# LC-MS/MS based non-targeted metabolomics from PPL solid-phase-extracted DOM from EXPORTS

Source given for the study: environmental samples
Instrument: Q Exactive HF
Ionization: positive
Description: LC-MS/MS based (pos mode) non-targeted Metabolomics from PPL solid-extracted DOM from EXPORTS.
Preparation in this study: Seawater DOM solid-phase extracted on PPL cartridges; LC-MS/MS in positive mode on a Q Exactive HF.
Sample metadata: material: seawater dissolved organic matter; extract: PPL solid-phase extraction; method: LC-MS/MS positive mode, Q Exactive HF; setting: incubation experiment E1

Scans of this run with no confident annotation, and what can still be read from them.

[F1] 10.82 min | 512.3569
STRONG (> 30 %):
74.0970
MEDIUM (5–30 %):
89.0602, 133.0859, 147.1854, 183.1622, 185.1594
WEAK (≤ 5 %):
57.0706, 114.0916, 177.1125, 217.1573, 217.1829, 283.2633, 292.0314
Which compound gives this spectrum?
Fragments with one fitting formula: 133.0859 C6H13O3+, 89.0602 C4H9O2+, 74.0970 C4H12N+. Candidate ion formulas, none certain: C28H50NO7+, score 0.12.

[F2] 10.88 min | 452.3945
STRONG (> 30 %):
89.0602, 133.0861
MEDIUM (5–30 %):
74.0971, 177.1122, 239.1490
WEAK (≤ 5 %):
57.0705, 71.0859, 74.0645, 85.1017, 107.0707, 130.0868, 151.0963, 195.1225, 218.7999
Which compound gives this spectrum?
Likely CCCCCCCCCCCCCCOCCOCCOCCOCCOCCO or a close isomer (C24H50O6, [M+NH4]+). Confidence 0.74.
Peaks: m/z 57.0705 C4H9+; m/z 151.0963 C6H15O4+; m/z 239.1490 C10H23O6+
Candidates for C24H50O6 [M+NH4]+, with the chance of each: CCCCCCCCCCCCCCOCCOCCOCCOCCOCCO 0.74; none of these 0.26

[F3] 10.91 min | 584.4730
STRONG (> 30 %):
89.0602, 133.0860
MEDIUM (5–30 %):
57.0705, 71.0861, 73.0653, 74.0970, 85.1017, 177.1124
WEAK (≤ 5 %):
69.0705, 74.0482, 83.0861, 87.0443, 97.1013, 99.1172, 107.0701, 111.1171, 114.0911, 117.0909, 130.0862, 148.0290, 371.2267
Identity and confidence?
Tentatively CCCCCCCCCCCCCCOCCOCCOCCOCCOCCOCCOCCOCCO or a related isomer (C30H62O9, [M+NH4]+). Confidence 0.60.
Peaks: m/z 57.0705 C4H9+; m/z 71.0861 C5H11+; m/z 73.0653 C4H9O+; m/z 85.1017 C6H13+; m/z 87.0443 C4H7O2+; m/z 89.0602 C4H9O2+; m/z 133.0860 C6H13O3+; m/z 177.1124 C8H17O4+
Candidates for C30H62O9 [M+NH4]+, with the chance of each: CCCCCCCCCCCCCCOCCOCCOCCOCCOCCOCCOCCOCCO 0.60; none of these 0.40

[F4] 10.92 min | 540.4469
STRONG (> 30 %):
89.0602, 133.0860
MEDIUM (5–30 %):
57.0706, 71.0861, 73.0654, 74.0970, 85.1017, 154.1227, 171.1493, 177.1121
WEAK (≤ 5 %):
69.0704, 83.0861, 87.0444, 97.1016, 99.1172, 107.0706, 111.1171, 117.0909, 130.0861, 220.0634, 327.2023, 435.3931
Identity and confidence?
Tentatively CCCCCCCCCCCCCCOCCOCCOCCOCCOCCOCCOCCO or a related isomer (C28H58O8, [M+NH4]+). Likely class: Organooxygen compounds. Confidence 0.59.
Peaks: m/z 57.0706 C4H9+; m/z 71.0861 C5H11+; m/z 73.0654 C4H9O+; m/z 85.1017 C6H13+; m/z 154.1227 C9H16NO+
Candidates for C28H58O8 [M+NH4]+, with the chance of each: CCCCCCCCCCCCCCOCCOCCOCCOCCOCCOCCOCCO 0.59; none of these 0.41

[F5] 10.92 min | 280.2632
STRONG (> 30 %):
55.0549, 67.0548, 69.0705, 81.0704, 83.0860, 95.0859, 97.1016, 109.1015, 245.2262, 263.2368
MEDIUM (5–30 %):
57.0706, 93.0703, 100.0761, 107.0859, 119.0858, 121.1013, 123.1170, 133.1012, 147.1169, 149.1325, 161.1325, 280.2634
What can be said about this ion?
A weak lead: FA 18:2 amide, C18H33NO, [M+H]+. Confidence 0.66.
Peaks: m/z 55.0549 C4H7+; m/z 57.0706 C4H9+; m/z 67.0548 C5H7+; m/z 69.0705 C5H9+; m/z 81.0704 C6H9+ loss of C12H25NO; m/z 83.0860 C6H11+ loss of C12H23NO; m/z 93.0703 C7H9+ loss of C11H25NO; m/z 95.0859 C7H11+ loss of C11H23NO; m/z 97.1016 C7H13+ loss of C11H21NO; m/z 100.0761 C5H10NO+ loss of C13H24; m/z 107.0859 C8H11+ loss of C10H23NO; m/z 109.1015 C8H13+ loss of C10H21NO; m/z 119.0858 C9H11+ loss of C9H23NO; m/z 121.1013 C9H13+ loss of C9H21NO; m/z 123.1170 C9H15+ loss of C9H19NO; m/z 133.1012 C10H13+ loss of C8H21NO; m/z 147.1169 C11H15+ loss of C7H19NO; m/z 149.1325 C11H17+ loss of C7H17NO; m/z 245.2262 C18H29+ loss of H2O + NH3; m/z 263.2368 C18H31O+ loss of NH3; m/z 280.2634 precursor

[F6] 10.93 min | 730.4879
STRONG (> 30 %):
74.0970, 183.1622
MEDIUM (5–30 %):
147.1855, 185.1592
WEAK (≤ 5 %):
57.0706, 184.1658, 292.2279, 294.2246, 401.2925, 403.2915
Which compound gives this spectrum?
Fragments with one fitting formula: 74.0970 C4H12N+. Candidate ion formulas, none certain: C42H68NO9+, score 0.17.

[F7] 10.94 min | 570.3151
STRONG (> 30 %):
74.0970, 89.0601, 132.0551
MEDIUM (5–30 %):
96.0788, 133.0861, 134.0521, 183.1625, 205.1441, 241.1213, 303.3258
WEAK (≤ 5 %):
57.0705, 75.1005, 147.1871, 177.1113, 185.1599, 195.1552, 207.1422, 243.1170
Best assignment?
Fragments with one fitting formula: 133.0861 C6H13O3+, 89.0601 C4H9O2+, 74.0970 C4H12N+. Often a marker: 133.0861 (polyethylene glycol unit), 89.0601 (polyethylene glycol unit); isomers are possible.

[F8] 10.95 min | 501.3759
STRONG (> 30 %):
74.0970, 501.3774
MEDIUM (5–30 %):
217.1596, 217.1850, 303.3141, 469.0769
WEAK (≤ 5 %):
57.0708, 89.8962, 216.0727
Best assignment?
Composition C26H54NaO7+; not identified further. This ion alone may not settle the call. Much of the strong signal is not assigned to this ion.

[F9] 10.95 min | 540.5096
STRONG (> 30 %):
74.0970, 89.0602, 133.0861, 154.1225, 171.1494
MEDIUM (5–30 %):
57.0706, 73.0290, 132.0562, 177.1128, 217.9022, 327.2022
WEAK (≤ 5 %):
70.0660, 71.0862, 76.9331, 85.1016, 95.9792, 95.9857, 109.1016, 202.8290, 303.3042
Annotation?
Fragments with one fitting formula: 171.1494 C9H19N2O+, 133.0861 C6H13O3+, 132.0562 C7H6N3+, 89.0602 C4H9O2+, 74.0970 C4H12N+, 73.0290 C3H5O2+. Often a marker: 133.0861 (polyethylene glycol unit), 89.0602 (polyethylene glycol unit); isomers are possible.

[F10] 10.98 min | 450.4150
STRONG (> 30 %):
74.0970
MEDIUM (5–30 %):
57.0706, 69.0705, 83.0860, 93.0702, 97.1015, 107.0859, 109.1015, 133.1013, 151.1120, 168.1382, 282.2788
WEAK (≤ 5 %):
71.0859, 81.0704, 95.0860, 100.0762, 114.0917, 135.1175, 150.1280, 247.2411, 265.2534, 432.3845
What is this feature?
Fragments with one fitting formula: 168.1382 C10H18NO+, 151.1120 C10H15O+, 133.1013 C10H13+, 109.1015 C8H13+, 107.0859 C8H11+, 97.1015 C7H13+, 93.0702 C7H9+, 83.0860 C6H11+, 74.0970 C4H12N+, 69.0705 C5H9+.

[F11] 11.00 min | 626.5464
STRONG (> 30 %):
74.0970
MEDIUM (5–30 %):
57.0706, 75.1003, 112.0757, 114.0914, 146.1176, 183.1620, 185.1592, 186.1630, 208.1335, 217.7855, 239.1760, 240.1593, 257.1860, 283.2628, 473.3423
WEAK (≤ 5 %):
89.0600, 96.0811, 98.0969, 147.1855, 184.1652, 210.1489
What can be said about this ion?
Fragments with one fitting formula: 146.1176 C7H16NO2+, 114.0914 C6H12NO+, 112.0757 C6H10NO+, 74.0970 C4H12N+.

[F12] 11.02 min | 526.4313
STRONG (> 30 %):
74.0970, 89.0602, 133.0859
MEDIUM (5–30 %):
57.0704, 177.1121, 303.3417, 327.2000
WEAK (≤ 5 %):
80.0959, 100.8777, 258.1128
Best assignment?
Tentative composition C27H60NO8+. Confidence 0.62.
Peaks: m/z 57.0704 C4H9+

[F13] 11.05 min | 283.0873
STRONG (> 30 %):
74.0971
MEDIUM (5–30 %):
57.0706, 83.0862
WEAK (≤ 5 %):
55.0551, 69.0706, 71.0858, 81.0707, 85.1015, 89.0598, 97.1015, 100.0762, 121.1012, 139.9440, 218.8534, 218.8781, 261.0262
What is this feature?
Fragments with one fitting formula: 83.0862 C6H11+, 74.0971 C4H12N+.

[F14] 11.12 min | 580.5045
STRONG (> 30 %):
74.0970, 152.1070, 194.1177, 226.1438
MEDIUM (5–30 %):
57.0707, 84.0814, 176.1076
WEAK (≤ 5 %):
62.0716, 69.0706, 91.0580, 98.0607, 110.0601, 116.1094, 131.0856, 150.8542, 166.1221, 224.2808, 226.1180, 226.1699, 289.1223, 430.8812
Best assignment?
Fragments with one fitting formula: 152.1070 C9H14NO+, 84.0814 C5H10N+, 74.0970 C4H12N+. Candidate ion formulas, none certain: C34H66N3O4+, score 0.28.

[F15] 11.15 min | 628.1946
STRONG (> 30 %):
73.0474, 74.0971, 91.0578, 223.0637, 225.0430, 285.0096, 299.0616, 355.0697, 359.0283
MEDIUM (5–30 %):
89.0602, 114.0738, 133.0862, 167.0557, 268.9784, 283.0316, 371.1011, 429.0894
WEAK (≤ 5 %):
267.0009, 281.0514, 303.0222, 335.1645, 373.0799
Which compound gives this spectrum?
Reads as siloxane background ion. Confidence 0.95.

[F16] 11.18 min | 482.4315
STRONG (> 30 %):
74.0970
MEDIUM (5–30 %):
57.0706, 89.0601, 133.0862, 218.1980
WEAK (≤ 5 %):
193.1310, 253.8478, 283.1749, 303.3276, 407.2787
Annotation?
Fragments with one fitting formula: 133.0862 C6H13O3+, 89.0601 C4H9O2+, 74.0970 C4H12N+. Often a marker: 133.0862 (polyethylene glycol unit), 89.0601 (polyethylene glycol unit); isomers are possible.

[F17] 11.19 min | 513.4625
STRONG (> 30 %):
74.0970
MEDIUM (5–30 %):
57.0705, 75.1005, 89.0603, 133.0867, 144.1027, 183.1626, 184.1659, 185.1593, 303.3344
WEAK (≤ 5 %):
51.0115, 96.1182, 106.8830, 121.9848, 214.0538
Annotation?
Candidate ion formulas, none certain: C30H61N2O4+, score 0.64. The first would be C30H60N2O4 as [M+H]+. Under C30H61N2O4+: main product ions: 144.1027 C7H14NO2+, 74.0970 C4H12N+, 57.0705 C4H9+.

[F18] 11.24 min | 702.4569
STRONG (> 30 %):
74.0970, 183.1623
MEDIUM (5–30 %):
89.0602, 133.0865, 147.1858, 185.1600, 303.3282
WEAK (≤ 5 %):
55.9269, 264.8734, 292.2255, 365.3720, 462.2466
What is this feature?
Fragments with one fitting formula: 133.0865 C6H13O3+, 89.0602 C4H9O2+, 74.0970 C4H12N+. Candidate ion formulas, none certain: C40H64NO9+, score 0.36.

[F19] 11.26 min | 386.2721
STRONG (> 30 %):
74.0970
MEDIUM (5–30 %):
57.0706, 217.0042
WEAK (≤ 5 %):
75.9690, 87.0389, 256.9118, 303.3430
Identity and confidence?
Candidate ion formulas, none certain: C21H40NO3S+, score 0.51. The first would be C21H39NO3S as [M+H]+. Under C21H40NO3S+: assigned ions: 74.0970 C4H12N+, 57.0706 C4H9+.

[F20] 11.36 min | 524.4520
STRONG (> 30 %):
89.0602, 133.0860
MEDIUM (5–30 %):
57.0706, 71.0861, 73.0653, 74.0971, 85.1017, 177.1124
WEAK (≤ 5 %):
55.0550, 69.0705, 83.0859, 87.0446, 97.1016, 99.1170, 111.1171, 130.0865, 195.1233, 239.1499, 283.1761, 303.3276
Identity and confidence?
Tentatively CCCCCCCCCCCCCCCCOCCOCCOCCOCCOCCOCCO or a related isomer (C28H58O7, [M+NH4]+). Likely class: Organooxygen compounds. Confidence 0.67.
Peaks: m/z 57.0706 C4H9+; m/z 71.0861 C5H11+; m/z 73.0653 C4H9O+; m/z 83.0859 C6H11+; m/z 85.1017 C6H13+; m/z 97.1016 C7H13+
Candidates for C28H58O7 [M+NH4]+, with the chance of each: CCCCCCCCCCCCCCCCOCCOCCOCCOCCOCCOCCO 0.67; none of these 0.33

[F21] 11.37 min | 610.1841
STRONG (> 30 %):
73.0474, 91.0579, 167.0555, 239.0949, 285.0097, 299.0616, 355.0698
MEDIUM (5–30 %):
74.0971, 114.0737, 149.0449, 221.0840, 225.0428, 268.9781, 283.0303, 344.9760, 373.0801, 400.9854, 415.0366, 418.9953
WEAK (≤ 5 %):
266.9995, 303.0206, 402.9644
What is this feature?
Reads as siloxane background ion. Confidence 0.95.

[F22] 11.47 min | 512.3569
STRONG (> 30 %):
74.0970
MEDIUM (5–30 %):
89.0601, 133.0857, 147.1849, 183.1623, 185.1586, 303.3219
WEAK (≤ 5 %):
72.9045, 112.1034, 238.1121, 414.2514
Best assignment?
Fragments with one fitting formula: 89.0601 C4H9O2+, 74.0970 C4H12N+. Candidate ion formulas, none certain: C28H50NO7+, score 0.18.
